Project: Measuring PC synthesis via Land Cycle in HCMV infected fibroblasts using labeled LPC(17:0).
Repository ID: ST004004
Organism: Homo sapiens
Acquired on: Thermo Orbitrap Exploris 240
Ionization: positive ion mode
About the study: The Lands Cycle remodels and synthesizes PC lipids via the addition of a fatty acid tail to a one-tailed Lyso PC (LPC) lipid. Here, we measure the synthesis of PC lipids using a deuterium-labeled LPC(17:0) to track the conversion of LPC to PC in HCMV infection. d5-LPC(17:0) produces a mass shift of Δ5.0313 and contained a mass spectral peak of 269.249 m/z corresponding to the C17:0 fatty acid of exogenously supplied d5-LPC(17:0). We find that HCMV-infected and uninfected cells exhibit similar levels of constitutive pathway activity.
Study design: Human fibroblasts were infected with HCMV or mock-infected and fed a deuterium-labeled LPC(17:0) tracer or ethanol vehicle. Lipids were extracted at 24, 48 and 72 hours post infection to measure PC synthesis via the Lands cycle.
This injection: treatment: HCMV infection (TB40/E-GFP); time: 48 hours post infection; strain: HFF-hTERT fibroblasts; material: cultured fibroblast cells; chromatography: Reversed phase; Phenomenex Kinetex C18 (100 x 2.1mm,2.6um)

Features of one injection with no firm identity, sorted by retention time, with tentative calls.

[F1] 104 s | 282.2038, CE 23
94.9888, 23; 106.0186, 24; 116.8424, 23; 177.1130, 33; 250.1777, 711 C13H25NNaO2+ loss of CH4O; 282.2042, 999 C14H29NNaO3+ precursor
Result: Tentative composition C14H29NNaO3+.

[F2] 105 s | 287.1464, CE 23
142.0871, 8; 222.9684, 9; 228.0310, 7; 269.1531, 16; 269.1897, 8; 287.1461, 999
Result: Tentative composition C12H24NaO6+. This scan alone may not settle the call.

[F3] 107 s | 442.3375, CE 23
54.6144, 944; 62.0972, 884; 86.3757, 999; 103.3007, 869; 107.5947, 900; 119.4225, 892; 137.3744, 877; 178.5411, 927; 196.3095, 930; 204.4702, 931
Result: Tentative composition C21H48NO8+. This scan alone may not settle the call.

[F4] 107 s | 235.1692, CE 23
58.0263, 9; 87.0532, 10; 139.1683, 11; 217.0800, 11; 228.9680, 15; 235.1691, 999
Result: Tentative composition C15H23O2+. This scan alone may not settle the call. The spectrum may be mixed.

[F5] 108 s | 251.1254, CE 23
59.0491, 35 C3H7O+; 84.8798, 18; 103.9453, 17; 117.0909, 21 C6H13O2+; 135.0806, 27 C9H11O+; 188.2060, 17; 234.7344, 14; 251.1254, 999 C12H20NaO4+ precursor
Result: Tentative composition C12H20NaO4+. The call may need more than this one scan. The spectrum may be mixed.

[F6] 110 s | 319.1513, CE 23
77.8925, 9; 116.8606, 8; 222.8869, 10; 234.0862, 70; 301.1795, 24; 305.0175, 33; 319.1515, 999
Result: Tentative composition C16H24NaO5+. This scan alone may not settle the call.

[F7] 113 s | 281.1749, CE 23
53.0025, 10 C3HO+; 55.0178, 34 C3H3O+; 83.0492, 24 C5H7O+; 148.1078, 9; 165.0911, 33 C10H13O2+; 183.1020, 11 C10H15O3+ loss of C6H10O; 225.1126, 16 C12H17O4+ loss of C4H8; 249.1480, 9 C15H21O3+ loss of CH4O; 263.1242, 14; 281.1741, 999 C16H25O4+ precursor
Result: Tentative composition C16H25O4+. The spectrum may be mixed.

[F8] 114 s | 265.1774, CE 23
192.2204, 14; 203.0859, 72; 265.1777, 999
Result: Tentative composition C14H26NaO3+. This ion alone may not settle the call. The spectrum may be mixed.

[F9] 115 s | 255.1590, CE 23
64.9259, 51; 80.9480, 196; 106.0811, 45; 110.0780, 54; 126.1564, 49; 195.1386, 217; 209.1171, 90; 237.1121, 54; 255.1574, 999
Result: Mass differences fit C2H6O to 209.1171, C2H4O2 to 195.1386. Formula: undetermined. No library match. The spectrum may be mixed.

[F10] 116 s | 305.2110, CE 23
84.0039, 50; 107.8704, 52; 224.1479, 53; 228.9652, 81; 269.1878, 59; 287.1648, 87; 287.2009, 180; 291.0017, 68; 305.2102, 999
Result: [M+H]+ of C19H28O3; best candidate, uncertain: 7a hydroxy dhea, CC12CCC3C(C(O)C=C4CC(O)CCC43C)C1CCC2=O.

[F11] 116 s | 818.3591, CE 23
92.9372, 43; 113.0596, 999 C6H9O2+; 173.0963, 85 C12H13O+; 228.9641, 31; 269.7524, 35; 305.1537, 41 C21H21O2+; 441.5108, 37; 455.8302, 36; 488.8586, 37; 518.2300, 39; 621.7396, 38; 713.9111, 38; 729.3102, 111 C38H49O14+ loss of C3H7NO2
Result: Tentative composition C41H56NO16+.

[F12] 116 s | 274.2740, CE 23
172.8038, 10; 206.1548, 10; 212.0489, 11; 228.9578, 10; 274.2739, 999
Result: Tentative composition C16H36NO2+.

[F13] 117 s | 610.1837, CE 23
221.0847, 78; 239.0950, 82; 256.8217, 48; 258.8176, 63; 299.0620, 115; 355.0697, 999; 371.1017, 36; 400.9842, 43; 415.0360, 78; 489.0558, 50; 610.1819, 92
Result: Reads as siloxane background ion.

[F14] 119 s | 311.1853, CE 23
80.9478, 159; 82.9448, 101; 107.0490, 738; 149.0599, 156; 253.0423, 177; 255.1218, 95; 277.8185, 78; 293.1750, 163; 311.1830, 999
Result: Mass differences fit H2O to 293.1750, C4H8 to 255.1218. Tentative formulas, best first: C17H27O5+ (score 0.92, explains 58%). Top candidate: [M+H]+ of C17H26O5. Assuming C17H27O5+: assigned ions: 293.1750 C17H25O4+, 255.1218 C13H19O5+, 149.0599 C9H9O2+, 107.0490 C7H7O+. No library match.

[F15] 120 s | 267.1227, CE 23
55.0728, 6; 62.9817, 16; 71.0491, 31 C4H7O+; 80.0759, 7; 83.0491, 62 C5H7O+; 101.0596, 55 C5H9O2+; 107.0492, 134 C7H7O+; 120.8907, 5; 149.0599, 17 C9H9O2+; 159.0805, 22 C11H11O+; 161.0807, 23 C7H13O4+; 202.0895, 10; 209.0961, 7; 249.1847, 39; 267.1224, 999 C14H19O5+ precursor
Result: Likely formula C14H18O5 ([M+H]+, ion C14H19O5+).
Structure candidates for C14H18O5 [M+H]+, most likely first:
  COC1CC(O)C2OC(c3ccccc3)OCC2O1, p=9%
  Methyl 4,6-O-benzylidene-3-deoxy-a-glucopyranoside, COC1OC2COC(c3ccccc3)OC2CC1O, p=8%
  CC1OC2COC(c3ccccc3)OC2C(O)C1O, p=5%
  O=C(CCc1ccc(O)cc1)OCC1(CO)COC1 (in silico), p=4%
  [5-(hydroxymethyl)-2-phenyl-1,3-dioxan-5-yl]methyl acetate, CC(=O)OCC1(CO)COC(c2ccccc2)OC1 (in silico), p=3%
  other, p=71%

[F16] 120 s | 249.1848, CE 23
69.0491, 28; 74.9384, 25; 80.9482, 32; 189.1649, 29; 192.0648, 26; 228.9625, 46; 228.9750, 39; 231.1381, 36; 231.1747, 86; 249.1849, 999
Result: Tentative composition C16H25O2+.

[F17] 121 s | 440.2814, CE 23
158.1126, 51; 228.9697, 65; 311.1299, 999 C17H16FN4O+; 389.8780, 62
Result: Tentative composition C25H35FN5O+.

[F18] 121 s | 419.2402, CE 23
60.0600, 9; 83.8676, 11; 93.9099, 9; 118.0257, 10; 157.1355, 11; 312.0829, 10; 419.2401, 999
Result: Tentative composition C22H36NaO6+. This ion alone may not settle the call.

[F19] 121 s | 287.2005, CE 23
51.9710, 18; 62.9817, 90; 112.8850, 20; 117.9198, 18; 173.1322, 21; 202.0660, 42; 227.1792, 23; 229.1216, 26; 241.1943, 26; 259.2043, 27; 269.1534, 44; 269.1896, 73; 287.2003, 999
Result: Tentative composition C19H27O2+.
